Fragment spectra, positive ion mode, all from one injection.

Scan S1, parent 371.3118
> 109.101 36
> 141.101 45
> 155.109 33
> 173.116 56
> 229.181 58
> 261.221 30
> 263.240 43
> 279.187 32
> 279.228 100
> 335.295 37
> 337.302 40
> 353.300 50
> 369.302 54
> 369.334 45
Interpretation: Neutral losses: H2O to 353.300. No formula scored well. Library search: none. It comes off at 475 s.

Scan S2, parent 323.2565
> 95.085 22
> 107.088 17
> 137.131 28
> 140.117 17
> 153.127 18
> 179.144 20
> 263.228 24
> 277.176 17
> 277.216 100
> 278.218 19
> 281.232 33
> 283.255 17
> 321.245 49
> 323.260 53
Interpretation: Best ion formula, uncertain: C20H35O3+. It comes off at 438 s.

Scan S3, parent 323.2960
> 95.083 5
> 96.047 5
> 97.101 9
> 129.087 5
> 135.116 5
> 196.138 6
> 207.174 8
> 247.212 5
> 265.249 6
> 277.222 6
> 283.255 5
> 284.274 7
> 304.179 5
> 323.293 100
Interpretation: Small ions: 97.101 C7H13+. Candidate ion formulas, none certain: C21H39O2+, score 0.20. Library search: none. It comes off at 479 s.

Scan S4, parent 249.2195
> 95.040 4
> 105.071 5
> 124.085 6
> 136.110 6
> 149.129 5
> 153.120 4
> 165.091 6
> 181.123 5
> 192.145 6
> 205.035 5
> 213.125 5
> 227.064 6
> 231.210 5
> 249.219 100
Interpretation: Neutral losses: H2O to 231.210. No formula scored well. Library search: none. It comes off at 372 s.

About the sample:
Sample origin: Homo sapiens
MS platform: maXis
Clinical group: deceased
Method: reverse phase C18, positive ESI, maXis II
Treatment: decomposition of donor body outdoors
Material: skin swab
Extract: 80% methanol
Data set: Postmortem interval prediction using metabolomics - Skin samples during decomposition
